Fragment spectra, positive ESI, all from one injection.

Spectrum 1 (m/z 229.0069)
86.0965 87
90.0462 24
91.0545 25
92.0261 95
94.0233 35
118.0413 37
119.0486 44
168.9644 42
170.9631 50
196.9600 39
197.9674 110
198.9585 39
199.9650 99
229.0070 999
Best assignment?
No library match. No confident formula. RT 2.0 min.

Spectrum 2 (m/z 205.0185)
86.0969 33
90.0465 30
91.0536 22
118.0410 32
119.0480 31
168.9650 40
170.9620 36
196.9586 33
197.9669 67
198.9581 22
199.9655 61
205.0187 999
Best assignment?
Reads as inorganic or metal-containing ion. This scan alone may not settle the call. RT 2.0 min.

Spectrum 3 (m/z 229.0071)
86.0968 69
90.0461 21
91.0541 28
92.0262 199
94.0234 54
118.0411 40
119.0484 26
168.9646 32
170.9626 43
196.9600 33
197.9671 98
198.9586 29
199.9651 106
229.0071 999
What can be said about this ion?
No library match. No confident formula. RT 2.6 min.

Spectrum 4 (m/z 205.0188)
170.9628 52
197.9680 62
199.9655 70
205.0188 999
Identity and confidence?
Reads as inorganic or metal-containing ion. This scan alone may not settle the call. RT 2.6 min.

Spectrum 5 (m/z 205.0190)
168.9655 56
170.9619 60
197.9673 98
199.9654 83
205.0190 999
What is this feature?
Reads as inorganic or metal-containing ion. RT 4.3 min.

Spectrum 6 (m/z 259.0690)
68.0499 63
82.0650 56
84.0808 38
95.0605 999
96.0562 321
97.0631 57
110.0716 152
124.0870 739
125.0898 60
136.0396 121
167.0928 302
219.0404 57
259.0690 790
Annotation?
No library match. No confident formula. By mass alone: 95.0605 C5H7N2+, 82.0650 C5H8N+, 68.0499 C4H6N+. RT 4.7 min.

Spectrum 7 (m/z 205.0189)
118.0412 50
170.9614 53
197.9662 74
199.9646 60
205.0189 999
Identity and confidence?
Reads as inorganic or metal-containing ion. RT 4.8 min.

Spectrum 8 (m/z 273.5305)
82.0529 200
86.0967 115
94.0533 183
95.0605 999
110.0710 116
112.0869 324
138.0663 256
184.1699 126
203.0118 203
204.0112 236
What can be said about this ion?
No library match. No confident formula. RT 4.9 min.

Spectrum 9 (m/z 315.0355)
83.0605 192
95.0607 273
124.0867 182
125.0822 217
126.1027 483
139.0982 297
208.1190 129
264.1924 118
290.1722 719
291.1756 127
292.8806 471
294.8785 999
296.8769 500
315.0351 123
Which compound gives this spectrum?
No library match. No confident formula. By mass alone: 95.0607 C5H7N2+, 83.0605 C4H7N2+. RT 4.9 min.

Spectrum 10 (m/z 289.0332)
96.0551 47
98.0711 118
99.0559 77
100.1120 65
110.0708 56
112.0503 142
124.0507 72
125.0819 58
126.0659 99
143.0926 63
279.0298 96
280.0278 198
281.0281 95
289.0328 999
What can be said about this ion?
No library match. No confident formula. By mass alone: 126.0659 C5H8N3O+, 125.0819 C5H9N4+, 112.0503 C4H6N3O+, 110.0708 C5H8N3+, 98.0711 C4H8N3+, 96.0551 C4H6N3+. RT 4.9 min.

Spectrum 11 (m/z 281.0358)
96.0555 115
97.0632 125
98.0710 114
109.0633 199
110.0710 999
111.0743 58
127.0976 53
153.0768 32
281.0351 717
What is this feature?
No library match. No confident formula. RT 4.9 min.

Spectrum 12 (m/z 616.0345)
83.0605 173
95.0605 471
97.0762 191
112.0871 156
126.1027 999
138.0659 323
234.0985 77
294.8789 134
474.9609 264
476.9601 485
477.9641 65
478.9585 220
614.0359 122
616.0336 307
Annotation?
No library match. No confident formula. By mass alone: 138.0659 C6H8N3O+, 97.0762 C5H9N2+, 95.0605 C5H7N2+, 83.0605 C4H7N2+. RT 5.0 min.

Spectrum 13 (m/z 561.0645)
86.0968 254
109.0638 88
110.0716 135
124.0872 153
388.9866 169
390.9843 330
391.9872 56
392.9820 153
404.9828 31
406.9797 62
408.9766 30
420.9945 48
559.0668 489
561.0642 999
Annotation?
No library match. No confident formula. By mass alone: 86.0968 C5H12N+. RT 5.0 min.

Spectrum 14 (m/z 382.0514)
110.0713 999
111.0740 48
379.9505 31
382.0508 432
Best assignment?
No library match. Ranked ion formulas (unconfirmed): C14H12N3O10+ (62% of fragment height); C14H17BrN5O3+ (67% of fragment height). By mass alone: 110.0713 C5H8N3+. RT 5.1 min.

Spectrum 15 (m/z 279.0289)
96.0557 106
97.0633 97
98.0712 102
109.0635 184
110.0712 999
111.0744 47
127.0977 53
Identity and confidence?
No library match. No confident formula. RT 5.1 min.

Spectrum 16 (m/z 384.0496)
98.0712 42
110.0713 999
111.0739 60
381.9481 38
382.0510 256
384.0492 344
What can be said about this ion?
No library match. Ranked ion formulas (unconfirmed): C14H14N3O8S+ (56% of fragment height). If right, neutral C14H13N3O8S, [M+H]+. Assuming C14H14N3O8S+: peaks explained: 110.0713 C5H8N3+, 98.0712 C4H8N3+. RT 5.1 min.

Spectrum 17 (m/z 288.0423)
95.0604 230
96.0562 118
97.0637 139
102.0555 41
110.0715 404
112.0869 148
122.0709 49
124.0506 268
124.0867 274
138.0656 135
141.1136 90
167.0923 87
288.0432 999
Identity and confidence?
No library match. No confident formula. RT 5.1 min.

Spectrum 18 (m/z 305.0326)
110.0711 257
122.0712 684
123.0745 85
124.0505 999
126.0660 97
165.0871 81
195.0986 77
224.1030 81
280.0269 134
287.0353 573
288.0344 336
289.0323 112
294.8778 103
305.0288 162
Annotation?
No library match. No confident formula. By mass alone: 124.0505 C5H6N3O+. RT 5.1 min.

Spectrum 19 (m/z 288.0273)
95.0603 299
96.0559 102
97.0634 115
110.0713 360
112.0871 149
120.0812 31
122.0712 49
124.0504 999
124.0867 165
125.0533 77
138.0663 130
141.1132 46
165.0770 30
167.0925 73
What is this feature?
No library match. No confident formula. By mass alone: 124.0504 C5H6N3O+, 110.0713 C5H8N3+, 95.0603 C5H7N2+. RT 5.1 min.

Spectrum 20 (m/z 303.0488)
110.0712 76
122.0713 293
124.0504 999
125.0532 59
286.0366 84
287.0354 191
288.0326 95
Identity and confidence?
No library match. Ranked ion formulas (unconfirmed): C9H12N4O6P+ (51% of fragment height). By mass alone: 124.0504 C5H6N3O+, 122.0713 C6H8N3+, 110.0712 C5H8N3+. RT 5.1 min.

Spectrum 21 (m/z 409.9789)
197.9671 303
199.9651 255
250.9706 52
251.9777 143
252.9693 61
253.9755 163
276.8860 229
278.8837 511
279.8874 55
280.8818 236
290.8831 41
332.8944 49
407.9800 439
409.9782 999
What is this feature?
Reads as inorganic or metal-containing ion. RT 5.1 min.

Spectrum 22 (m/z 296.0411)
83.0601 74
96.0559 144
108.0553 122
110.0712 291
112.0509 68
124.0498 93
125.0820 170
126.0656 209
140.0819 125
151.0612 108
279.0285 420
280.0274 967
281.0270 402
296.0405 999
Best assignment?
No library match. No confident formula. By mass alone: 126.0656 C5H8N3O+, 124.0498 C5H6N3O+, 110.0712 C5H8N3+, 108.0553 C5H6N3+, 83.0601 C4H7N2+. RT 5.1 min.

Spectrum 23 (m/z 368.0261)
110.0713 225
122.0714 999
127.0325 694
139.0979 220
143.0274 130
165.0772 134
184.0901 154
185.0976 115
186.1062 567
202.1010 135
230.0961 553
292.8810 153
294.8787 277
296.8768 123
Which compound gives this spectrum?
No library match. No confident formula. By mass alone: 110.0713 C5H8N3+. RT 5.2 min.

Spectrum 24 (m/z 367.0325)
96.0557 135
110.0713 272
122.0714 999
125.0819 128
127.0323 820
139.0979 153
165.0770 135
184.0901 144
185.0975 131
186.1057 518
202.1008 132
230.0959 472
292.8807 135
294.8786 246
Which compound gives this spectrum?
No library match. No confident formula. By mass alone: 125.0819 C5H9N4+, 110.0713 C5H8N3+, 96.0557 C4H6N3+. RT 5.2 min.

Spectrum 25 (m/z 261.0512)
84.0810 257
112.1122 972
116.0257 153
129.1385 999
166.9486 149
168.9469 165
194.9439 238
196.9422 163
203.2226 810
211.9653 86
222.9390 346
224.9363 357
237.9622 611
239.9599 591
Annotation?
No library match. No confident formula. RT 5.2 min.

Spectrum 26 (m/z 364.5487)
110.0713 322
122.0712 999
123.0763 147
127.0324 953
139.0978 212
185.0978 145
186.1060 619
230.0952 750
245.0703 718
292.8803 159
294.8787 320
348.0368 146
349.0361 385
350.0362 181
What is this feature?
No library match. No confident formula. By mass alone: 139.0978 C6H11N4+, 122.0712 C6H8N3+, 110.0713 C5H8N3+. RT 5.2 min.

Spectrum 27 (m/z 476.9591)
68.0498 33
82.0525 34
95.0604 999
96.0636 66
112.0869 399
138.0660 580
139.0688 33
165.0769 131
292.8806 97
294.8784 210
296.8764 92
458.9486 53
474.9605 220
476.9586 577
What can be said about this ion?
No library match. No confident formula. By mass alone: 138.0660 C6H8N3O+, 112.0869 C5H10N3+, 95.0604 C5H7N2+. RT 5.2 min.

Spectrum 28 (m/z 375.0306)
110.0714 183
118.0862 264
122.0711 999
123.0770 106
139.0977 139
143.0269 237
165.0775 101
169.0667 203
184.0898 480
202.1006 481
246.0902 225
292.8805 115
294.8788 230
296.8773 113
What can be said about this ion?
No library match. No confident formula. By mass alone: 139.0977 C6H11N4+, 122.0711 C6H8N3+, 118.0862 C5H12NO2+. RT 5.2 min.

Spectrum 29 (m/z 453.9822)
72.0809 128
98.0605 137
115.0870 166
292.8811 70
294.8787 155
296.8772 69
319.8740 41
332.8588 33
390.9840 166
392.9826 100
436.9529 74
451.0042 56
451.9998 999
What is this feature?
Reads as inorganic or metal-containing ion. This scan alone may not settle the call. RT 5.3 min.

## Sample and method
Species: Iotrochota (sponge)
Preparation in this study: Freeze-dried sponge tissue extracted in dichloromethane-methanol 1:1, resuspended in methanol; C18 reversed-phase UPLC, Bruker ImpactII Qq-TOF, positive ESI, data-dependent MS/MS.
Extract: dichloromethane-methanol (1:1)
Material: frozen sponge tissue
Method: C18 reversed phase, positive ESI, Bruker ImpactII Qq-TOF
Setting: Solomon Islands
Title: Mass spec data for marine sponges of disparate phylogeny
Tags: Marine sponge, Natural products
